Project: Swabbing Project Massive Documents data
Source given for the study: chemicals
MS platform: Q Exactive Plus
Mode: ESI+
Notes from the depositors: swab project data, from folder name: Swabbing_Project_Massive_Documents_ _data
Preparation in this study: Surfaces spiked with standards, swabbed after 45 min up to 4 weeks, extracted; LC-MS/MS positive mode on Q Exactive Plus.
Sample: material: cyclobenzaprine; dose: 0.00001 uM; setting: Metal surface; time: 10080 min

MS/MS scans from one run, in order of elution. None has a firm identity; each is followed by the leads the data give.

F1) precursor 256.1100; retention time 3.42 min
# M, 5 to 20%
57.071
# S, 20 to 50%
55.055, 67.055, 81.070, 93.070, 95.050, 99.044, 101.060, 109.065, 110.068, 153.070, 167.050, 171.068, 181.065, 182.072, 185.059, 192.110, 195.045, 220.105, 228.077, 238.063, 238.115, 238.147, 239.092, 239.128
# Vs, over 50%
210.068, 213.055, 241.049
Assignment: C13H19ClNO2+; most likely C13H18ClNO2 as [M+H]+. No structure assigned. This scan alone may not settle the call.
Possible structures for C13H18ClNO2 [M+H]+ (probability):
  10% hydroxybupropion, CC(NC(C)(C)CO)C(=O)c1cccc(Cl)c1
  9% Radafaxine, CC1NC(C)(C)COC1(O)c1cccc(Cl)c1
  81% not listed
Peak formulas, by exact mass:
  55.055 C4H7+
  57.071 C4H9+ (loss of C9H10ClNO2)
  67.055 C5H7+ (loss of C8H12ClNO2)
  81.070 C6H9+ (loss of C7H10ClNO2)
  93.070 C7H9+ (loss of C6H10ClNO2)
  95.050 C6H7O+ (loss of C7H12ClNO)
  99.044 C5H7O2+ (loss of C8H12ClN)
  101.060 C5H9O2+ (loss of C8H10ClN)
  109.065 C7H9O+ (loss of C6H10ClNO)
  167.050 C9H10ClN+•
  181.065 C10H12ClN+•
  185.059 C9H12ClNO+•
  195.045 C10H10ClNO+•
  210.068 C11H13ClNO+ (loss of C2H6O)
  213.055 C10H12ClNO2+•

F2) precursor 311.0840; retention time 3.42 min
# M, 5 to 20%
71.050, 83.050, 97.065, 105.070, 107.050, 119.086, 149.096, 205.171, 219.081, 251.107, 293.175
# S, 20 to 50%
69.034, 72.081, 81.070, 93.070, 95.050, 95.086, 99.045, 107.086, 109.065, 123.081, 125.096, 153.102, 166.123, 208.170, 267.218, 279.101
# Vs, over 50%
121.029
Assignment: Fragments with one fitting formula: 119.086 C9H11+, 107.086 C8H11+, 105.070 C8H9+, 95.086 C7H11+, 93.070 C7H9+, 83.050 C5H7O+, 81.070 C6H9+, 72.081 C4H10N+, 71.050 C4H7O+, 69.034 C4H5O+.

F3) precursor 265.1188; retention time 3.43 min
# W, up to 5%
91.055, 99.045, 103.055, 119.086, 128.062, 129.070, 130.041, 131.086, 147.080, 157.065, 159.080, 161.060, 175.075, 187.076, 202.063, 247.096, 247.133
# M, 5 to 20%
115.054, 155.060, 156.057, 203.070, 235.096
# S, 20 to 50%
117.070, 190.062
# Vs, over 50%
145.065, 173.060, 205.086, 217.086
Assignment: C13H17N2O4+; most likely C13H16N2O4 as [M+H]+. No structure assigned.
Peak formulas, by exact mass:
  103.055 C8H7+ (loss of C5H10N2O4)
  115.054 C9H7+ (loss of C4H10N2O4)
  117.070 C9H9+ (loss of C4H8N2O4)
  145.065 C10H9O+ (loss of C3H8N2O3)
  147.080 C10H11O+ (loss of C3H6N2O3)
  155.060 C10H7N2+ (loss of C3H10O4)
  156.057 C11H8O+•
  173.060 C11H9O2+ (loss of C2H8N2O2)
  187.076 C12H11O2+ (loss of CH6N2O2)
  190.062 C11H10O3+•
  203.070 C12H11O3+ (loss of CH6N2O)
  205.086 C12H13O3+ (loss of CH4N2O)

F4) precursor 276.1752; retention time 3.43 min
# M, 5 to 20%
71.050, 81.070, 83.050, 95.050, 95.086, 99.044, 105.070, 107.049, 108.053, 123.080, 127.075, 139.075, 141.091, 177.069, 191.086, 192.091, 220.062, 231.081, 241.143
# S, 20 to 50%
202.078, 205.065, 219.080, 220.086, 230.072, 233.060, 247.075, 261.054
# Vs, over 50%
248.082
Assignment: Fragments with one fitting formula: 105.070 C8H9+, 95.086 C7H11+, 81.070 C6H9+.

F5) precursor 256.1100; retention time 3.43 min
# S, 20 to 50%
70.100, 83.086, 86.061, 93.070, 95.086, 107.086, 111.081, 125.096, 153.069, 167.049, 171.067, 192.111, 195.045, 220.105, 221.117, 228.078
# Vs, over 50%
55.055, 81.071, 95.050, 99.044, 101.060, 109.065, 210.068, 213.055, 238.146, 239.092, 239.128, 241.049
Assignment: Precursor loses C2H4 to 228.078, C2H6O to 210.068. Fragments with one fitting formula: 107.086 C8H11+, 95.086 C7H11+, 95.050 C6H7O+, 93.070 C7H9+, 86.061 C4H8NO+, 83.086 C6H11+, 81.071 C6H9+, 55.055 C4H7+.

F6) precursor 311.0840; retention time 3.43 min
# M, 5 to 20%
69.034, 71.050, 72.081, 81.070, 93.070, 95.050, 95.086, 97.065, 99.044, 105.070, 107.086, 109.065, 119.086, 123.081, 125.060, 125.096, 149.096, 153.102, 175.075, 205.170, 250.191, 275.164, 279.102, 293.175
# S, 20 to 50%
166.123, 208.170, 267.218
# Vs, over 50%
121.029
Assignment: Fragments with one fitting formula: 119.086 C9H11+, 107.086 C8H11+, 105.070 C8H9+, 95.086 C7H11+, 93.070 C7H9+, 81.070 C6H9+, 72.081 C4H10N+, 71.050 C4H7O+, 69.034 C4H5O+.

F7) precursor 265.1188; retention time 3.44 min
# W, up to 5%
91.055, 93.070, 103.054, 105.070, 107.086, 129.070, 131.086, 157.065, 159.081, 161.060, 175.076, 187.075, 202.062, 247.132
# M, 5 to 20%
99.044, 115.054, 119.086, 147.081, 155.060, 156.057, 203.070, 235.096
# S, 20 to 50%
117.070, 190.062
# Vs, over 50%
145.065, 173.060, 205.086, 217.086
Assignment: C13H17N2O4+; most likely C13H16N2O4 as [M+H]+. No structure assigned.
Peak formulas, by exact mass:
  91.055 C7H7+ (loss of C6H10N2O4)
  93.070 C7H9+ (loss of C6H8N2O4)
  99.044 C5H7O2+ (loss of C8H10N2O2)
  103.054 C8H7+ (loss of C5H10N2O4)
  115.054 C9H7+ (loss of C4H10N2O4)
  117.070 C9H9+ (loss of C4H8N2O4)
  119.086 C9H11+ (loss of C4H6N2O4)
  131.086 C10H11+ (loss of C3H6N2O4)
  145.065 C10H9O+ (loss of C3H8N2O3)
  147.081 C10H11O+ (loss of C3H6N2O3)
  155.060 C10H7N2+ (loss of C3H10O4)
  156.057 C11H8O+•
  161.060 C10H9O2+ (loss of C3H8N2O2)
  173.060 C11H9O2+ (loss of C2H8N2O2)
  187.075 C12H11O2+ (loss of CH6N2O2)
  190.062 C11H10O3+•
  203.070 C12H11O3+ (loss of CH6N2O)
  205.086 C12H13O3+ (loss of CH4N2O)

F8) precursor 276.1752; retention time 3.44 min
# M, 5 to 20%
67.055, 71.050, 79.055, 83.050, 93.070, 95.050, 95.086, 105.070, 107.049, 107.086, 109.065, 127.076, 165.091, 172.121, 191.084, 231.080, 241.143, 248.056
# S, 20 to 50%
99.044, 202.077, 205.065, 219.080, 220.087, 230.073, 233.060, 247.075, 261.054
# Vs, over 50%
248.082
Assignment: Tentative composition C20H22N+. This spectrum alone may not be enough to confirm it.

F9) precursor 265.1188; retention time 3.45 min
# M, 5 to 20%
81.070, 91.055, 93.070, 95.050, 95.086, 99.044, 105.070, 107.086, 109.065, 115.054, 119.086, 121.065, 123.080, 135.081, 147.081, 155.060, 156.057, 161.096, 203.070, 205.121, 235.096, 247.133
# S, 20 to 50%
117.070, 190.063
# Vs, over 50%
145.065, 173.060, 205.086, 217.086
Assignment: C13H17N2O4+; most likely C13H16N2O4 as [M+H]+. No structure assigned.
Peak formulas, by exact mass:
  81.070 C6H9+ (loss of C7H8N2O4)
  91.055 C7H7+ (loss of C6H10N2O4)
  93.070 C7H9+ (loss of C6H8N2O4)
  95.050 C6H7O+ (loss of C7H10N2O3)
  95.086 C7H11+ (loss of C6H6N2O4)
  99.044 C5H7O2+ (loss of C8H10N2O2)
  105.070 C8H9+ (loss of C5H8N2O4)
  107.086 C8H11+ (loss of C5H6N2O4)
  109.065 C7H9O+ (loss of C6H8N2O3)
  115.054 C9H7+ (loss of C4H10N2O4)
  117.070 C9H9+ (loss of C4H8N2O4)
  119.086 C9H11+ (loss of C4H6N2O4)
  121.065 C8H9O+ (loss of C5H8N2O3)
  123.080 C8H11O+ (loss of C5H6N2O3)
  135.081 C9H11O+ (loss of C4H6N2O3)
  145.065 C10H9O+ (loss of C3H8N2O3)
  147.081 C10H11O+ (loss of C3H6N2O3)
  155.060 C10H7N2+ (loss of C3H10O4)
  156.057 C11H8O+•
  161.096 C11H13O+ (loss of C2H4N2O3)
  173.060 C11H9O2+ (loss of C2H8N2O2)
  190.063 C11H10O3+•
  203.070 C12H11O3+ (loss of CH6N2O)
  205.086 C12H13O3+ (loss of CH4N2O)

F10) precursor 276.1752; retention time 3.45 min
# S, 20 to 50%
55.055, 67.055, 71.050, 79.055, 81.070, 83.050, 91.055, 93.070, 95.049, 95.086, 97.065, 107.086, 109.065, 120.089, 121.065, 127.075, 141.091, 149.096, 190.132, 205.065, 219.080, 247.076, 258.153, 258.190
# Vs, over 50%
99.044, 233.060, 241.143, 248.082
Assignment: Fragments with one fitting formula: 95.086 C7H11+, 93.070 C7H9+, 91.055 C7H7+, 83.050 C5H7O+, 81.070 C6H9+, 79.055 C6H7+, 71.050 C4H7O+, 67.055 C5H7+, 55.055 C4H7+. Often a marker: 91.055 (benzyl or tropylium); isomers are possible.

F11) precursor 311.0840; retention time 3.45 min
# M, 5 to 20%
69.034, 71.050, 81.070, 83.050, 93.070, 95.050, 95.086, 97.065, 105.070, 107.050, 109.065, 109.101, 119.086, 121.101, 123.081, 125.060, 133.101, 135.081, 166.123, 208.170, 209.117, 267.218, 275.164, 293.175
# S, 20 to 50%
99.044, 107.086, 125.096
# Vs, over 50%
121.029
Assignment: Candidate ion formulas, none certain: C18H16O3P+ (score 0.59, explains 87%); C19H16ClO2+ (score 0.17, explains 87%). Top candidate: [M+H]+ of C18H15O3P. Under C18H16O3P+: main product ions: 119.086 C9H11+, 107.086 C8H11+, 105.070 C8H9+, 93.070 C7H9+, 81.070 C6H9+.

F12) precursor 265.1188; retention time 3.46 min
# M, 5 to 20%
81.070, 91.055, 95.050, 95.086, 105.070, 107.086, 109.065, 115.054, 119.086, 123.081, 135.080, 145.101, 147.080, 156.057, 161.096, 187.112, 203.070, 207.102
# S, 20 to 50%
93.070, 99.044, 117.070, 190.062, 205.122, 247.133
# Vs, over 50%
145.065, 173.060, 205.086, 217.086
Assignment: Tentative composition C13H17N2O4+.
Peak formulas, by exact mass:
  81.070 C6H9+ (loss of C7H8N2O4)
  91.055 C7H7+ (loss of C6H10N2O4)
  93.070 C7H9+ (loss of C6H8N2O4)
  95.050 C6H7O+ (loss of C7H10N2O3)
  95.086 C7H11+ (loss of C6H6N2O4)
  99.044 C5H7O2+ (loss of C8H10N2O2)
  105.070 C8H9+ (loss of C5H8N2O4)
  107.086 C8H11+ (loss of C5H6N2O4)
  109.065 C7H9O+ (loss of C6H8N2O3)
  115.054 C9H7+ (loss of C4H10N2O4)
  117.070 C9H9+ (loss of C4H8N2O4)
  119.086 C9H11+ (loss of C4H6N2O4)
  123.081 C8H11O+ (loss of C5H6N2O3)
  135.080 C9H11O+ (loss of C4H6N2O3)
  145.065 C10H9O+ (loss of C3H8N2O3)
  145.101 C11H13+ (loss of C2H4N2O4)
  147.080 C10H11O+ (loss of C3H6N2O3)
  156.057 C11H8O+•
  161.096 C11H13O+ (loss of C2H4N2O3)
  173.060 C11H9O2+ (loss of C2H8N2O2)
  190.062 C11H10O3+•
  203.070 C12H11O3+ (loss of CH6N2O)
  205.086 C12H13O3+ (loss of CH4N2O)
  207.102 C12H15O3+ (loss of CH2N2O)

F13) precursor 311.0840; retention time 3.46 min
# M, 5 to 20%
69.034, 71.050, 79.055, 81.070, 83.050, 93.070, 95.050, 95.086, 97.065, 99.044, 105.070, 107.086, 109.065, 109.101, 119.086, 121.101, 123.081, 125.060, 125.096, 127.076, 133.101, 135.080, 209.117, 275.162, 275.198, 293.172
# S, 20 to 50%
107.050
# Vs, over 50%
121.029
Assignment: Fragments with one fitting formula: 119.086 C9H11+, 109.101 C8H13+, 107.086 C8H11+, 105.070 C8H9+, 95.086 C7H11+, 93.070 C7H9+, 83.050 C5H7O+, 81.070 C6H9+, 79.055 C6H7+, 71.050 C4H7O+, 69.034 C4H5O+. Candidate ion formulas, none certain: C18H16O3P+ (score 0.48, explains 91%); C19H16ClO2+ (score 0.42, explains 91%).

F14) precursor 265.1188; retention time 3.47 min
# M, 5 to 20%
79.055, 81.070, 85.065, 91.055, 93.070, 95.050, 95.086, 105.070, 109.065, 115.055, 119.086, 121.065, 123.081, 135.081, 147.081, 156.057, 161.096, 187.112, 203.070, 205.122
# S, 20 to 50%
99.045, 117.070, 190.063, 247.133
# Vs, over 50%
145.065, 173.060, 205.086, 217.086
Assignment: Tentative composition C13H17N2O4+.
Peak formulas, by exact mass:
  79.055 C6H7+ (loss of C7H10N2O4)
  81.070 C6H9+ (loss of C7H8N2O4)
  85.065 C5H9O+ (loss of C8H8N2O3)
  91.055 C7H7+ (loss of C6H10N2O4)
  93.070 C7H9+ (loss of C6H8N2O4)
  95.050 C6H7O+ (loss of C7H10N2O3)
  95.086 C7H11+ (loss of C6H6N2O4)
  99.045 C5H7O2+ (loss of C8H10N2O2)
  105.070 C8H9+ (loss of C5H8N2O4)
  109.065 C7H9O+ (loss of C6H8N2O3)
  115.055 C9H7+ (loss of C4H10N2O4)
  117.070 C9H9+ (loss of C4H8N2O4)
  119.086 C9H11+ (loss of C4H6N2O4)
  121.065 C8H9O+ (loss of C5H8N2O3)
  123.081 C8H11O+ (loss of C5H6N2O3)
  135.081 C9H11O+ (loss of C4H6N2O3)
  145.065 C10H9O+ (loss of C3H8N2O3)
  147.081 C10H11O+ (loss of C3H6N2O3)
  156.057 C11H8O+•
  161.096 C11H13O+ (loss of C2H4N2O3)
  173.060 C11H9O2+ (loss of C2H8N2O2)
  190.063 C11H10O3+•
  203.070 C12H11O3+ (loss of CH6N2O)
  205.086 C12H13O3+ (loss of CH4N2O)

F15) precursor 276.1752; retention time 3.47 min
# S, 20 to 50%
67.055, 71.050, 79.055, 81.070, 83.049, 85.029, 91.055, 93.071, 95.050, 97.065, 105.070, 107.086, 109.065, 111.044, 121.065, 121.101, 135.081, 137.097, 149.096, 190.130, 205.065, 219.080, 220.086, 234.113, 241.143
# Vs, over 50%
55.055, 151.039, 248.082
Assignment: Tentative composition C20H22N+. This spectrum alone may not be enough to confirm it.

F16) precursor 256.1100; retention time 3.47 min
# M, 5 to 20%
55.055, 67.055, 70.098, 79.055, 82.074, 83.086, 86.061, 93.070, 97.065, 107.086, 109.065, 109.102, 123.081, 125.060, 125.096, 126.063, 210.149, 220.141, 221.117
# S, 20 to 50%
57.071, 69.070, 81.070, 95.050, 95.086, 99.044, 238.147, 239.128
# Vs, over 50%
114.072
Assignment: Fragments with one fitting formula: 109.102 C8H13+, 107.086 C8H11+, 95.086 C7H11+, 93.070 C7H9+, 86.061 C4H8NO+, 83.086 C6H11+, 81.070 C6H9+, 79.055 C6H7+, 69.070 C5H9+, 67.055 C5H7+, 57.071 C4H9+, 55.055 C4H7+.

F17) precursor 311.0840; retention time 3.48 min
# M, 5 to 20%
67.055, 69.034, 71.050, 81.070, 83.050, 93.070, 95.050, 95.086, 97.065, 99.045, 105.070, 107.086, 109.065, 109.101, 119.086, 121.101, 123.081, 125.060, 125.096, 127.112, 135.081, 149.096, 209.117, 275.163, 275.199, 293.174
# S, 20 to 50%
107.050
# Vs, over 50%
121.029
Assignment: Candidate ion formulas, none certain: C18H16O3P+ (score 0.50, explains 91%); C19H16ClO2+ (score 0.42, explains 91%). Top candidate: [M+H]+ of C18H15O3P. Under C18H16O3P+: peaks explained: 119.086 C9H11+, 107.086 C8H11+, 105.070 C8H9+, 93.070 C7H9+, 81.070 C6H9+, 67.055 C5H7+.

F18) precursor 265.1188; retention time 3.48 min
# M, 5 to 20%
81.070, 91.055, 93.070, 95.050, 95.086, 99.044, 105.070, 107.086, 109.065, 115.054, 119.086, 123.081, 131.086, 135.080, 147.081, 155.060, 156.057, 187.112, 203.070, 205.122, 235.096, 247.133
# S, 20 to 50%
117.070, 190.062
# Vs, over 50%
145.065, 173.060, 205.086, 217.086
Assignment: C13H17N2O4+; most likely C13H16N2O4 as [M+H]+. No structure assigned.
Peak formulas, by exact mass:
  81.070 C6H9+ (loss of C7H8N2O4)
  91.055 C7H7+ (loss of C6H10N2O4)
  93.070 C7H9+ (loss of C6H8N2O4)
  95.050 C6H7O+ (loss of C7H10N2O3)
  95.086 C7H11+ (loss of C6H6N2O4)
  99.044 C5H7O2+ (loss of C8H10N2O2)
  105.070 C8H9+ (loss of C5H8N2O4)
  107.086 C8H11+ (loss of C5H6N2O4)
  109.065 C7H9O+ (loss of C6H8N2O3)
  115.054 C9H7+ (loss of C4H10N2O4)
  117.070 C9H9+ (loss of C4H8N2O4)
  119.086 C9H11+ (loss of C4H6N2O4)
  123.081 C8H11O+ (loss of C5H6N2O3)
  131.086 C10H11+ (loss of C3H6N2O4)
  135.080 C9H11O+ (loss of C4H6N2O3)
  145.065 C10H9O+ (loss of C3H8N2O3)
  147.081 C10H11O+ (loss of C3H6N2O3)
  155.060 C10H7N2+ (loss of C3H10O4)
  156.057 C11H8O+•
  173.060 C11H9O2+ (loss of C2H8N2O2)
  190.062 C11H10O3+•
  203.070 C12H11O3+ (loss of CH6N2O)
  205.086 C12H13O3+ (loss of CH4N2O)

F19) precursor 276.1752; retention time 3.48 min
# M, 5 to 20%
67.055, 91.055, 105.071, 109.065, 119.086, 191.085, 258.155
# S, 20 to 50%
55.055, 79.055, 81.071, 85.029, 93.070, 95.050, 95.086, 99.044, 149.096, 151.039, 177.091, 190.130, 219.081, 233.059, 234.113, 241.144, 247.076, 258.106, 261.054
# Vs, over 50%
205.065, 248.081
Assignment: Tentative composition C20H22N+. This spectrum alone may not be enough to confirm it.
